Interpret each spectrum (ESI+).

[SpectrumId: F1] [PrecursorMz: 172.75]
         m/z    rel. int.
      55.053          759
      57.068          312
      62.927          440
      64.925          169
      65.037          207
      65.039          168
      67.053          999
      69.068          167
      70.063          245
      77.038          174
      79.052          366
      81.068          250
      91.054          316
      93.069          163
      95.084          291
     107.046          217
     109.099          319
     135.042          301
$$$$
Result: No confident match or formula. Eluted at 18.4 min.

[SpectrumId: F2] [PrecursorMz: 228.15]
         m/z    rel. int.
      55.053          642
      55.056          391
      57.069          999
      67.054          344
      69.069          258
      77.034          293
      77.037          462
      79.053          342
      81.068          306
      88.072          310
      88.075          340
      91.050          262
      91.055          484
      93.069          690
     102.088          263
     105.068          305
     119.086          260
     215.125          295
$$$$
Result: Fragments with one fitting formula: 67.054 C5H7+. Eluted at 18.4 min.

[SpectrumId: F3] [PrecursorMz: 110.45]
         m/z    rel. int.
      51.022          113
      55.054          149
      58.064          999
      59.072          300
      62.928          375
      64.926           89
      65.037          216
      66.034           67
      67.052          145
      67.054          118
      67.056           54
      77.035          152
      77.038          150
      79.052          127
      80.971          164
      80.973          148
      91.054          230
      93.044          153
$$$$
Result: Unknown. Eluted at 18.4 min.

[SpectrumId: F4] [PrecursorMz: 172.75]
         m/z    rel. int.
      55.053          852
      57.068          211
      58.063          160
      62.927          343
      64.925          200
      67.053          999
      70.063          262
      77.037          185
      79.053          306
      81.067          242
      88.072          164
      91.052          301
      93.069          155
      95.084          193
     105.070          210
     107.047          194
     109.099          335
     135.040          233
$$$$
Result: Not annotated. Eluted at 18.4 min.

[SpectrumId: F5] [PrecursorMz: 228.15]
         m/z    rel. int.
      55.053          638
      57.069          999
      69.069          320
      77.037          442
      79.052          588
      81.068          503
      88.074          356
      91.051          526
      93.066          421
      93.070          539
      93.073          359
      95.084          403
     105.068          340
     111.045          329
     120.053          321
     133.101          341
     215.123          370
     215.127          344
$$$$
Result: Fragments with one fitting formula: 133.101 C10H13+, 93.070 C7H9+. Eluted at 18.4 min.

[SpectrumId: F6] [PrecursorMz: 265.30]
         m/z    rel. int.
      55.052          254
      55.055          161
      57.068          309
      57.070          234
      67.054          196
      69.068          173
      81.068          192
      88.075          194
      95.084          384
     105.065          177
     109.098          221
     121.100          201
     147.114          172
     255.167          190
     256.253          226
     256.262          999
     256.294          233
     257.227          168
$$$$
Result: Fragments with one fitting formula: 57.070 C4H9+. Eluted at 18.4 min.

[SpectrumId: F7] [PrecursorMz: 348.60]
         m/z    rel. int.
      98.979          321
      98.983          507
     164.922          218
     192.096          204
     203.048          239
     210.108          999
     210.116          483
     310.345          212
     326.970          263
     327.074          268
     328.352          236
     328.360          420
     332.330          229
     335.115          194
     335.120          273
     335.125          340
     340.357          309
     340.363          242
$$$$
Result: No confident match or formula. Eluted at 18.4 min.

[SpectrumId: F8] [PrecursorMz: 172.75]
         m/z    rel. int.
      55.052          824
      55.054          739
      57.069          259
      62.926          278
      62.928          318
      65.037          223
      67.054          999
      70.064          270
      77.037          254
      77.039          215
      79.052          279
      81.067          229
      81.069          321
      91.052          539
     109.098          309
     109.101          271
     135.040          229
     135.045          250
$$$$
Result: Unknown. Eluted at 18.4 min.

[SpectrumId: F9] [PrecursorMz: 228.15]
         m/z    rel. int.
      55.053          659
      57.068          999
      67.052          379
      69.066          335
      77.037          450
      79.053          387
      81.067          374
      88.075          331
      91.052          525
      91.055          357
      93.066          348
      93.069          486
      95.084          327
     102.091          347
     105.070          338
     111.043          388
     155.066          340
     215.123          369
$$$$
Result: Fragments with one fitting formula: 105.070 C8H9+. Eluted at 18.4 min.

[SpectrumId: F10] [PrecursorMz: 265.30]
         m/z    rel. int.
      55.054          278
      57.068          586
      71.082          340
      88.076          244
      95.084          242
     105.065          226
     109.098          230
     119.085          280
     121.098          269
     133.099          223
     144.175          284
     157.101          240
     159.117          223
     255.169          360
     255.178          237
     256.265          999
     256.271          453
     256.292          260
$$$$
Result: Fragments with one fitting formula: 55.054 C4H7+. Eluted at 18.4 min.

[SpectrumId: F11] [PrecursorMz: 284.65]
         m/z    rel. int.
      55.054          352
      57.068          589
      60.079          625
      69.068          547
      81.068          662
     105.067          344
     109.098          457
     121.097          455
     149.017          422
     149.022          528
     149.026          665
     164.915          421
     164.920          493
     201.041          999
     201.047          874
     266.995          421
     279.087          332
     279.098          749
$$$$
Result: Fragments with one fitting formula: 55.054 C4H7+. Eluted at 18.4 min.

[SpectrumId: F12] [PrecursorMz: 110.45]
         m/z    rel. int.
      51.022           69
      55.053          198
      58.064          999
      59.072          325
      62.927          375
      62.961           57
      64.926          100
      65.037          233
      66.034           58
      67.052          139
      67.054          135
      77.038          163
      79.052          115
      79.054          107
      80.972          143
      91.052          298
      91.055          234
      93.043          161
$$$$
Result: No annotation. Eluted at 18.4 min.

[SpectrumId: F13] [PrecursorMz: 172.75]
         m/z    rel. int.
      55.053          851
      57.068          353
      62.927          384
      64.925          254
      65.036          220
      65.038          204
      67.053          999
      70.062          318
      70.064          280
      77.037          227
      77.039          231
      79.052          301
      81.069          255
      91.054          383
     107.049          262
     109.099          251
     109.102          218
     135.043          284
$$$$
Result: Not annotated. Eluted at 18.4 min.

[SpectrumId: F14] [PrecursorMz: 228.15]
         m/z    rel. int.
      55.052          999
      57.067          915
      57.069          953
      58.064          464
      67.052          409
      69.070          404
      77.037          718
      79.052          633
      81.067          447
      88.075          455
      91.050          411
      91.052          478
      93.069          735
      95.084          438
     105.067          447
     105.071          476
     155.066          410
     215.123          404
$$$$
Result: Fragments with one fitting formula: 69.070 C5H9+. Eluted at 18.4 min.

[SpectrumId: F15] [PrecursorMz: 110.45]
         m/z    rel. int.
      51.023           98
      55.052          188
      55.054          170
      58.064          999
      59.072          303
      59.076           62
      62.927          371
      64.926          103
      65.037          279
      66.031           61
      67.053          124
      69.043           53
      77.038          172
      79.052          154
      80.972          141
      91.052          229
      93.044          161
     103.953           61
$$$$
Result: Unknown. Eluted at 18.4 min.

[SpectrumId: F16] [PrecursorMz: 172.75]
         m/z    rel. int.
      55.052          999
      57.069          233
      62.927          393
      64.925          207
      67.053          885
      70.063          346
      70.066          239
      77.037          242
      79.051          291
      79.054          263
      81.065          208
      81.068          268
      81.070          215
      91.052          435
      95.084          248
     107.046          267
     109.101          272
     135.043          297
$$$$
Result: No annotation. Eluted at 18.4 min.

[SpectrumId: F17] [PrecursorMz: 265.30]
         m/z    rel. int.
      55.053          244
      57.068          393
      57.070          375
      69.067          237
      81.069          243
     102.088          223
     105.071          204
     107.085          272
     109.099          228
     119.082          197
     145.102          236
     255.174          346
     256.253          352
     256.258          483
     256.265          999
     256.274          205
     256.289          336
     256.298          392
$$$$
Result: Fragments with one fitting formula: 57.070 C4H9+. Eluted at 18.4 min.

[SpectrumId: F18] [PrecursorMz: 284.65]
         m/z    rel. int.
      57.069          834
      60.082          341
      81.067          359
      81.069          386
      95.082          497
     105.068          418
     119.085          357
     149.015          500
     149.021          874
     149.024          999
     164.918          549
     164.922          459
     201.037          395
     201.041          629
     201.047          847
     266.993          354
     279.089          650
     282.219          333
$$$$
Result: No annotation. Eluted at 18.4 min.

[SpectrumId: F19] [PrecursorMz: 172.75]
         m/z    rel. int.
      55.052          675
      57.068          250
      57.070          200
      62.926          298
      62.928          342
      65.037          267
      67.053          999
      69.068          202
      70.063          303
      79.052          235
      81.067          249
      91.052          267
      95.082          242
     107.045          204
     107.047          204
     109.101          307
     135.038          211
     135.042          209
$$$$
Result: Unknown. Eluted at 18.4 min.

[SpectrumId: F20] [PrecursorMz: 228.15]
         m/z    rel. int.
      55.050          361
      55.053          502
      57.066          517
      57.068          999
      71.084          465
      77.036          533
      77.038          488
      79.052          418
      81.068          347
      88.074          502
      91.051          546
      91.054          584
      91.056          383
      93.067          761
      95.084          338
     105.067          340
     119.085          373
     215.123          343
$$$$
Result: No annotation. Eluted at 18.4 min.

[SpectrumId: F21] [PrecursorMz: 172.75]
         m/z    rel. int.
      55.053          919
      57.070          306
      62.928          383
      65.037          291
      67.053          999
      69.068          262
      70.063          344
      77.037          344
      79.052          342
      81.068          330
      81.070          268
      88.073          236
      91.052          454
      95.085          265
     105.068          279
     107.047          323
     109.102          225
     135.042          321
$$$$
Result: Unknown. Eluted at 18.4 min.

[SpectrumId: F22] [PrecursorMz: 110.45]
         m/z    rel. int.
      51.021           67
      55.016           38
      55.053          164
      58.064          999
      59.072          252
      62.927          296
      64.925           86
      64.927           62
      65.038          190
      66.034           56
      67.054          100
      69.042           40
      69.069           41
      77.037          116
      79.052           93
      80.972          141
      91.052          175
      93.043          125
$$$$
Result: Not annotated. Eluted at 18.4 min.

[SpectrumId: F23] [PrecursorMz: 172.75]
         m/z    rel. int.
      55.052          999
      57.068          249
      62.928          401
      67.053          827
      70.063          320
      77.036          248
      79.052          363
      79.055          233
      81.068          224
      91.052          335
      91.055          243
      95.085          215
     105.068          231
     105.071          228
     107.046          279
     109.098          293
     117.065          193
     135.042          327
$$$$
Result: Unassigned. Eluted at 18.4 min.

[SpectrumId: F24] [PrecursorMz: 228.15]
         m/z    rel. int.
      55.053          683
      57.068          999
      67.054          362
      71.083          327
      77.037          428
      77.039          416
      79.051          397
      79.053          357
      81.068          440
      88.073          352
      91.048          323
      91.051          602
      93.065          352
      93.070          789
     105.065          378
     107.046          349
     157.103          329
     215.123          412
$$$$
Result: Fragments with one fitting formula: 93.070 C7H9+, 67.054 C5H7+. Eluted at 18.4 min.

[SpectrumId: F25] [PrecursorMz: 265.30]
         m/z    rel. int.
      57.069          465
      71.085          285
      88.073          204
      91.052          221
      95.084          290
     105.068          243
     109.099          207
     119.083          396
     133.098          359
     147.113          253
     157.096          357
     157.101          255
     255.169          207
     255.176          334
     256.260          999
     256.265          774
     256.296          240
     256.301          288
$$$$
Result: No confident match or formula. Eluted at 18.4 min.

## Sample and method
Species named by the depositors: Water
Preparation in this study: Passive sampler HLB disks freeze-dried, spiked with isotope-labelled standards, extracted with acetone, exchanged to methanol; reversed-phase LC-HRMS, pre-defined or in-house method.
Sample: method: pre-defined method, reversed-phase LC-HRMS; material: drinking water passive sampler extract
Repository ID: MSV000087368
